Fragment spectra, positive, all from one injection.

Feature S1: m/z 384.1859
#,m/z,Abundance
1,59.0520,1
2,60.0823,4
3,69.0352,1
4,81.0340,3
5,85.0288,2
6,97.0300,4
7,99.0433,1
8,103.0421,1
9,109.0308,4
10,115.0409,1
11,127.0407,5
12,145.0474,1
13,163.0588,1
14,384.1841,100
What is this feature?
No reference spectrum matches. No confident formula. Neutral losses: C12H20O10 to 60.0823. Low-mass fragments fit 69.0352 C4H5O+, 60.0823 C3H10N+. Retention 499 s.

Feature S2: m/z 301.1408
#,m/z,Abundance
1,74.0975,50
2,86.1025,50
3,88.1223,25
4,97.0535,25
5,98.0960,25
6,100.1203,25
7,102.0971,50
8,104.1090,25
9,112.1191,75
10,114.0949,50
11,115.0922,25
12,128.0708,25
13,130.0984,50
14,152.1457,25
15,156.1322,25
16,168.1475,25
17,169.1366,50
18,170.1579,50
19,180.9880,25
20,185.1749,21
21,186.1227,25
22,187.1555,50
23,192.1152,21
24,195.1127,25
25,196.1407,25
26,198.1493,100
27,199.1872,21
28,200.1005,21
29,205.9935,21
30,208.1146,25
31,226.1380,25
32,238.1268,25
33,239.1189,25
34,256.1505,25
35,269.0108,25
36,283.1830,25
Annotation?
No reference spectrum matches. No confident formula. Low-mass fragments fit 169.1366 C9H17N2O+, 104.1090 C5H14NO+, 98.0960 C6H12N+, 74.0975 C4H12N+. Retention 493 s.

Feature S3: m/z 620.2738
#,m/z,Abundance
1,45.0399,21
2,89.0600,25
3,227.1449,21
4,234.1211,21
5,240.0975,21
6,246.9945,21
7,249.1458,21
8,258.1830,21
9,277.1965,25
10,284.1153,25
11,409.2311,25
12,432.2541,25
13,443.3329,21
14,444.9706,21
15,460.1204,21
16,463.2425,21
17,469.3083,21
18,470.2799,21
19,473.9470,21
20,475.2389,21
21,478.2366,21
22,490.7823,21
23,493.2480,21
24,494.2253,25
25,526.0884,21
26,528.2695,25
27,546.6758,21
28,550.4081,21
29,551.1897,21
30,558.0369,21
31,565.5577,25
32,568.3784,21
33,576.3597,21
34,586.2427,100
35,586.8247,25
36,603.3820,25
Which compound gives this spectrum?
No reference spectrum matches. Tentative formulas, best first: C24H46NO17+ (score 0.12, explains 44%). Low-mass fragments fit 89.0600 C4H9O2+. Retention 502 s.

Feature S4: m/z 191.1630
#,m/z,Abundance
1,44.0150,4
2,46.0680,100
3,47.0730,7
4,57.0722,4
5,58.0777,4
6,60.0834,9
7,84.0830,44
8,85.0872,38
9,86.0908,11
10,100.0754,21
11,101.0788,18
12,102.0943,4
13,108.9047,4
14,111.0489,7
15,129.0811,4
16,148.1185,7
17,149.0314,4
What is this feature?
Ion formula probably C10H23O3+. The call may need more than this one scan. Some main peaks are unassigned, so the spectrum may be mixed. Retention 494 s.

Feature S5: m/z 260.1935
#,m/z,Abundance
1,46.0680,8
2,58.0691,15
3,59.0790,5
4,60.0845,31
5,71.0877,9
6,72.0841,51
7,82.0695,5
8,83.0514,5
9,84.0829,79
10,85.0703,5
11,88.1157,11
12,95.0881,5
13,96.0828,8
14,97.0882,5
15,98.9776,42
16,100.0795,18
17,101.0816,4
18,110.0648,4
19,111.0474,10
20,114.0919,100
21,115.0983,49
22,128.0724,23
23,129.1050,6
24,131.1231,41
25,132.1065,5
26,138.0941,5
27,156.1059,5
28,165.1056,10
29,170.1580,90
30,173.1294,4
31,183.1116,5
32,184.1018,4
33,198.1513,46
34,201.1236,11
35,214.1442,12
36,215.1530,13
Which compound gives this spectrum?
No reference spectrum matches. No confident formula. Neutral losses: C3H9N to 201.1236. Low-mass fragments fit 84.0829 C5H10N+. Retention 503 s.

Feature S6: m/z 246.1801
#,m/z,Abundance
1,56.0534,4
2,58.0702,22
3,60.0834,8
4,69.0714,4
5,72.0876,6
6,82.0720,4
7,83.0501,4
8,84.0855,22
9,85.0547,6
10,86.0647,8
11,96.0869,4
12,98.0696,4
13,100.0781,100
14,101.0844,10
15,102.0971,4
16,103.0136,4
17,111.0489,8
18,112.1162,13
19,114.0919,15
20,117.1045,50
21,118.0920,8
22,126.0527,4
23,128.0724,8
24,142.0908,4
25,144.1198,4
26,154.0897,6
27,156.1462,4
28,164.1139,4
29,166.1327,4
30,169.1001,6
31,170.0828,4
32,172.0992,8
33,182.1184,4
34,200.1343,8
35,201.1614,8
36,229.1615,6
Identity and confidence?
Ion formula probably C11H24N3O3+. The call may need more than this one scan. Some main peaks are unassigned, so the spectrum may be mixed. Retention 504 s.

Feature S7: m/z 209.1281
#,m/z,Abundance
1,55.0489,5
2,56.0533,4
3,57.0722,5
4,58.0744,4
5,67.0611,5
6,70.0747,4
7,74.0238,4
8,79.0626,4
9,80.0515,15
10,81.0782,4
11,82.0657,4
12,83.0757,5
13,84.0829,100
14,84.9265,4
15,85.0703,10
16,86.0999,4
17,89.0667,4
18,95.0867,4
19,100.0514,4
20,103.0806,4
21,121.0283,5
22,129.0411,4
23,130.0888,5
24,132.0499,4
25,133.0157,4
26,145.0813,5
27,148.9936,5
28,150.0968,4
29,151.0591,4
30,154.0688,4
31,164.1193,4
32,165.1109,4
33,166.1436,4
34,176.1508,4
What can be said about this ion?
Assigned ions: 84.0829 C5H10N+, 80.0515 C5H6N+. Ion formula probably C11H17N2O2+. Estimated probability 0.57. Retention 499 s.

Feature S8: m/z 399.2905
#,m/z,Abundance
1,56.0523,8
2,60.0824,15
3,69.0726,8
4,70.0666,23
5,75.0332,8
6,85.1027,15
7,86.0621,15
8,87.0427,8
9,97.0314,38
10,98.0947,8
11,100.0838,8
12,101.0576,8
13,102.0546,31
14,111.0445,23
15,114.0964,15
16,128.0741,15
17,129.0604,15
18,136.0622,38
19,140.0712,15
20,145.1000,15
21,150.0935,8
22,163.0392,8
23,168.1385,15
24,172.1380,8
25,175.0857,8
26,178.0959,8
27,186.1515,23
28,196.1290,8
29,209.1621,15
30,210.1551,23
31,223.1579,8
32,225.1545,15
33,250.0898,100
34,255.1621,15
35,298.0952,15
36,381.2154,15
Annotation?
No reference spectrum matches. No confident formula. Low-mass fragments fit 102.0546 C4H8NO2+, 86.0621 C4H8NO+, 85.1027 C6H13+, 70.0666 C4H8N+, 60.0824 C3H10N+. Retention 495 s.

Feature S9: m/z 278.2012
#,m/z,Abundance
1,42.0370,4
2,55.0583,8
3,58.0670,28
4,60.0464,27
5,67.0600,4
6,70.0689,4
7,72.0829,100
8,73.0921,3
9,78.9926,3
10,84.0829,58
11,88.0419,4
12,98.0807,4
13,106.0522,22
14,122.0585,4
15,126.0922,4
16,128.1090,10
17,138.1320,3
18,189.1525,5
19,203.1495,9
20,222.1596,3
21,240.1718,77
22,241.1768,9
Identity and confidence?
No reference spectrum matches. No confident formula. Low-mass fragments fit 84.0829 C5H10N+, 72.0829 C4H10N+, 60.0464 C2H6NO+, 58.0670 C3H8N+. Retention 494 s.

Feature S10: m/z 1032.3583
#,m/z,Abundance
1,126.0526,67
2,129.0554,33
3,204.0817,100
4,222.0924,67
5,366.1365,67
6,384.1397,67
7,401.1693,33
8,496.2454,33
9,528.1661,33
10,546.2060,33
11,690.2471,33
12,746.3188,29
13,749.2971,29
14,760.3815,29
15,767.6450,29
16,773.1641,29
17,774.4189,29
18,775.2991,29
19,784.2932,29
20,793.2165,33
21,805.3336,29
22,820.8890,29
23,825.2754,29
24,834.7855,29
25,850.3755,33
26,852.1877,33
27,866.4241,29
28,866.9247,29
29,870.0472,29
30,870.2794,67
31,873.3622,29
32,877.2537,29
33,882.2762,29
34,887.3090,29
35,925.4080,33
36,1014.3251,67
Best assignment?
Ion formula probably C38H66NO31+. Estimated probability 0.58. The spectrum may be mixed. Retention 496 s.
Structure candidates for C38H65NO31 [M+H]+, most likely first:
  CC(=O)NC1C(O)OC(COC2OC(CO)C(O)C(OC3OC(CO)C(O)C(O)C3O)C2OC2OC(CO)C(O)C(O)C2O)C(OC2OC(C(O)CO)C(O)C2OC2OC(CO)C(O)C(O)C2O)C1O (5%)
  CC(=O)NC1C(O)OC(COC2OC(CO)C(O)C(OC3OC(CO)C(O)C(O)C3O)C2OC2OC(CO)C(O)C(O)C2O)C(OC2OC(C(O)CO)C(O)C2OC2OC(C(O)CO)C(O)C2O)C1O (5%)
  CC(=O)NC1C(OC2C(O)C(CO)OC(OC3C(CO)OC(O)C(O)C3O)C2O)OC(CO)C(OC2(CO)OCC(O)C(O)C2O)C1OC1OC(CO)C(O)C(O)C1OC1(CO)OCC(O)C(O)C1O (4%)
  CC(=O)NC1C(OC2C(OC3C(OC4C(O)C(O)OC(COC5OC(CO)C(O)C(O)C5O)C4O)OC(COC4OC(CO)C(O)C(O)C4O)C(O)C3O)OC(CO)C(O)C2O)OC(CO)C(O)C1O (3%)
  CC(=O)NC1C(OC2C(O)C(CO)OC(OC3C(CO)OC(O)C(O)C3O)C2O)OC(CO)C(OC2OC(CO)C(O)C(O)C2O)C1OC1OC(CO)C(O)C(O)C1OC1OC(CO)C(O)C(O)C1O (3%)
  not listed (80%)

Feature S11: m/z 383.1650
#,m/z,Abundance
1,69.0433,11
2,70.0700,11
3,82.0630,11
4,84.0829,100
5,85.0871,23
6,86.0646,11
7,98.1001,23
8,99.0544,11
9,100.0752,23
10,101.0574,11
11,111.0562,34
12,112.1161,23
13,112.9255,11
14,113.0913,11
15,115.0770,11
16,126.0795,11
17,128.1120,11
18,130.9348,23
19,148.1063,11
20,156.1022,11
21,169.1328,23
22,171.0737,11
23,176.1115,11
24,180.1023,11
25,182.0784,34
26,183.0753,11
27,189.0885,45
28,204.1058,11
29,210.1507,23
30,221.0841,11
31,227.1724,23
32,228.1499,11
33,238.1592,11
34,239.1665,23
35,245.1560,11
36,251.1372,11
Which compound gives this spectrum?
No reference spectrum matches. No confident formula. Low-mass fragments fit 111.0562 C5H7N2O+, 84.0829 C5H10N+. Retention 496 s.

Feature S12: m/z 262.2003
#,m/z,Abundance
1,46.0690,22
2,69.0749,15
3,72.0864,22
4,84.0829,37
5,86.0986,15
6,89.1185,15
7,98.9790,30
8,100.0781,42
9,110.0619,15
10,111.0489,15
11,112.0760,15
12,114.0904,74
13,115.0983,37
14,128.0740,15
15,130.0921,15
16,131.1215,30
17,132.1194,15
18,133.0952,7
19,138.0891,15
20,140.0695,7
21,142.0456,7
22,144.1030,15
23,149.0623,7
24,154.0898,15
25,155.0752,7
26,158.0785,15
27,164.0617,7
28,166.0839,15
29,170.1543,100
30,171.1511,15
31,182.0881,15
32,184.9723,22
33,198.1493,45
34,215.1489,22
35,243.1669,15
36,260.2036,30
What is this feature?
Ion formula probably C13H28NO4+. Some main peaks are unassigned, so the spectrum may be mixed. Retention 503 s.

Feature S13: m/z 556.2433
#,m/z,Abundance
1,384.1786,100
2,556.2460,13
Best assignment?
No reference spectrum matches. Tentative formulas, best first: C30H39NO7P+ (score 0.09, explains 69%). The spectrum may be mixed. Retention 499 s.

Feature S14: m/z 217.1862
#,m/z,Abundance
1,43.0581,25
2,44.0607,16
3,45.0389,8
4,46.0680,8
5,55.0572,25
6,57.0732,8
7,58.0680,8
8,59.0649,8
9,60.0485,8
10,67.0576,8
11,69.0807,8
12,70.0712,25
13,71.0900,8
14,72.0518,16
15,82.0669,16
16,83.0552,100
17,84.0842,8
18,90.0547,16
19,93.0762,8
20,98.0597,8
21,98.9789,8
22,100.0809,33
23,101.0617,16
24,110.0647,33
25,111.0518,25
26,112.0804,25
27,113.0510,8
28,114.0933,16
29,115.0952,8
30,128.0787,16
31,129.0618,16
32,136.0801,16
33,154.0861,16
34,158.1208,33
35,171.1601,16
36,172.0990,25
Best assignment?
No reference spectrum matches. No confident formula. Retention 502 s.

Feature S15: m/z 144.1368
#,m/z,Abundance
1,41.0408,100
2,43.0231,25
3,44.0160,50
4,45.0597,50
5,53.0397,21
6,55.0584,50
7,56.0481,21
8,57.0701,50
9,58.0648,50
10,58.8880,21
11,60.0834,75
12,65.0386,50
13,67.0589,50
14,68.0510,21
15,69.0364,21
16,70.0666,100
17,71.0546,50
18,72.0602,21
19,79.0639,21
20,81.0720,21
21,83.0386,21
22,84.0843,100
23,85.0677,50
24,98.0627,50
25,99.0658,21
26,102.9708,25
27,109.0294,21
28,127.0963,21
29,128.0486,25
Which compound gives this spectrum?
Ion formula probably C8H18NO+. Some main peaks are unassigned, so the spectrum may be mixed. Retention 494 s.

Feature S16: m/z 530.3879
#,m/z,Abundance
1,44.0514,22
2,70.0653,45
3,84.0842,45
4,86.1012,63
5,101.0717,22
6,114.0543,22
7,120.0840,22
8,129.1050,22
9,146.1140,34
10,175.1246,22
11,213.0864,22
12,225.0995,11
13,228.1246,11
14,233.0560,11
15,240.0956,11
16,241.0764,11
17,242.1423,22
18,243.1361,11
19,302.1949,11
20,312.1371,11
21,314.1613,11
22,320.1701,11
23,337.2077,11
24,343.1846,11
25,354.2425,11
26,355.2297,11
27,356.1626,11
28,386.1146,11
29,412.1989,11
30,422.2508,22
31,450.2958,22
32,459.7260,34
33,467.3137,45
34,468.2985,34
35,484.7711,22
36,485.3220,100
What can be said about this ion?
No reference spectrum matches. No confident formula. Low-mass fragments fit 101.0717 C4H9N2O+, 70.0653 C4H8N+, 44.0514 C2H6N+. Retention 493 s.

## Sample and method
Sample origin: Haliotis discus hannai
Instrument: ABI Sciex 5600 TripleTOF
Study design: Juvenile Pacific abalone were acclimated at 10 °C or 30 °C for 62 days, then exposed to acute 31 °C heat stress. Hepatopancreas metabolomes were compared before and after heat exposure to study metabolic adaptation to heat.
Material: hepatopancreas
Method: positive ion mode, HILIC
Treatment: 31 °C acute heat for 3 hours
Acclimation: 30 °C for 62 days
Run details: chromatography: HILIC; Acquity UPLC BEH Amide (100 x 2.1mm, 1.7µm)
Title: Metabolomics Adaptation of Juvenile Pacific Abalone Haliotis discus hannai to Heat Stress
